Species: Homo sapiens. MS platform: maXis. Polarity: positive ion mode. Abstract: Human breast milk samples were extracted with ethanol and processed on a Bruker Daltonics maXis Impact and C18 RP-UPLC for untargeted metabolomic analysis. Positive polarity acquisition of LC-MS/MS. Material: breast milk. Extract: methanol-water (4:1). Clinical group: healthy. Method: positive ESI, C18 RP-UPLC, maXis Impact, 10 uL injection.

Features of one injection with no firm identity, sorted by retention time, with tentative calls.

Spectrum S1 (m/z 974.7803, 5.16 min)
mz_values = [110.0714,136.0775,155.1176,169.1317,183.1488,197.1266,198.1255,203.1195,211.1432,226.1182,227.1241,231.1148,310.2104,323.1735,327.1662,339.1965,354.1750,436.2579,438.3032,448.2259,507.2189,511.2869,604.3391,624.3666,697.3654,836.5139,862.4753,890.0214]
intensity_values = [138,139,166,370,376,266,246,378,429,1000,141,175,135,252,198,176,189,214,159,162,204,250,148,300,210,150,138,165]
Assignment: Low-mass fragments fit 155.1176 C8H15N2O+.

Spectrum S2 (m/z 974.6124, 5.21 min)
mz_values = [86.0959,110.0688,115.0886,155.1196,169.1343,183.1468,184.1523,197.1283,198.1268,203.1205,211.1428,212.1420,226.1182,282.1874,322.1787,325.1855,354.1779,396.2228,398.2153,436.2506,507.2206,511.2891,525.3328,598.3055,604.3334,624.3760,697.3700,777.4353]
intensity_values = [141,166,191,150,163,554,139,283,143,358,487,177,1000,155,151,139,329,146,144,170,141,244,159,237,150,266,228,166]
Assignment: Low-mass fragments fit 86.0959 C5H12N+.

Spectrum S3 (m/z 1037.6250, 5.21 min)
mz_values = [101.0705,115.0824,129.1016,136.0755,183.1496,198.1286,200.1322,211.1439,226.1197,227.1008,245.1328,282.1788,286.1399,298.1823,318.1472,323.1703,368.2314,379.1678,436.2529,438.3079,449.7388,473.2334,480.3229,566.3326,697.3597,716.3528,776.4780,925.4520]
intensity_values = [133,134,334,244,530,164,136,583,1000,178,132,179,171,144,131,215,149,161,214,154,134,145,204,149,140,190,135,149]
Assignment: Low-mass fragments fit 136.0755 C8H10NO+, 101.0705 C4H9N2O+. Often a marker: 136.0755 (tyrosine immonium); isomers are possible.

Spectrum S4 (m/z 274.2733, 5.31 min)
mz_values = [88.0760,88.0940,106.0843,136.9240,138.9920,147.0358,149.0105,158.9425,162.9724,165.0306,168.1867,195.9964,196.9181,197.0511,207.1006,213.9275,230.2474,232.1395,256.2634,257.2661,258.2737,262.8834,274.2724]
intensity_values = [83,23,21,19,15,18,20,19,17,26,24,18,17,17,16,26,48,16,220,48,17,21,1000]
annotation = ["C4H10NO+","","","","","","","","","","","","","","","","C14H32NO+","","C16H34NO+","","","","C16H36NO2+ precursor"]
Assignment: The ion is C16H36NO2+. Confidence 0.93.
Chance of each structure: Palmitic acid, CCCCCCCCCCCCCCCC(=O)O as [M+NH4]+, p=0.23 | Lauryldiethanolamine, CCCCCCCCCCCCN(CCO)CCO as [M+H]+, p=0.11 | something else, p=0.66

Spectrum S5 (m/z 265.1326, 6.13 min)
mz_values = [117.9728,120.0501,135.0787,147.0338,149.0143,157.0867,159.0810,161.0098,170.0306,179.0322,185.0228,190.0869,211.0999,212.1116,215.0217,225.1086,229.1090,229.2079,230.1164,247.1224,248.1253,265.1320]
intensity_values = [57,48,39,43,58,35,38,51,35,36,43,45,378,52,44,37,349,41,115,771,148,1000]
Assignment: Ion formula probably C17H17N2O+. A better scan would help confirm this.

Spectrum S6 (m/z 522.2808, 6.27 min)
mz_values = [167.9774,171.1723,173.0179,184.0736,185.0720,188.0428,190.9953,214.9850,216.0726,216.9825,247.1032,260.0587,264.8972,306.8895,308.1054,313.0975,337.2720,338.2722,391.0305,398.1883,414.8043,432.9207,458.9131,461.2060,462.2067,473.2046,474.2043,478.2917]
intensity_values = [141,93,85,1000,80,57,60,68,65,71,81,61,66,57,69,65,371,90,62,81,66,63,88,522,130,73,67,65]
annotation = ["","","","C5H15NO4P+","","","C2H8O8P+","","","","","","","","","","C21H37O3+","","","","","","","","","","","C23H45NO7P+"]
Assignment: C24H45NO9P+; most likely C24H44NO9P as [M+H]+. No structure assigned. Class: Glycerophospholipids. A better scan would help confirm this. Confidence 0.75.

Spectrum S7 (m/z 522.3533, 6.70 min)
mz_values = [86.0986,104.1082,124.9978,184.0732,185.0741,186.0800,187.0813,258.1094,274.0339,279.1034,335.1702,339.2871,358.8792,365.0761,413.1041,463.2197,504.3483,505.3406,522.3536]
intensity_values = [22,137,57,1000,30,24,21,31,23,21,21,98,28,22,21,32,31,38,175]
annotation = ["","","","C5H15NO4P+","","","","","","","","C21H39O3+","","","","","","","C26H53NO7P+ precursor"]
Assignment: The ion is C26H53NO7P+. Class: Glycerophospholipids. A better scan would help confirm this. Confidence 0.98.

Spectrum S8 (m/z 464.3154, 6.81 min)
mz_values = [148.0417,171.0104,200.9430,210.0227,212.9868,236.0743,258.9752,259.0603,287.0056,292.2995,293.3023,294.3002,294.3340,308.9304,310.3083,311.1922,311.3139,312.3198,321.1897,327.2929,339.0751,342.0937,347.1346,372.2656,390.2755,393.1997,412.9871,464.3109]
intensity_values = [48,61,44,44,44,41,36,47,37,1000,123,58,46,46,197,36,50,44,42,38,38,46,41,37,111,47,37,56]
annotation = ["","","","","","","","","","C20H38N+","","","","","C20H40NO+","","","","","","","","","","C20H41NO4P+","","","C23H47NO6P+ precursor"]
Assignment: Tentatively the lipid LPE O-18:2 (C23H46NO6P, [M+H]+). A better scan would help confirm this. Confidence 0.55.
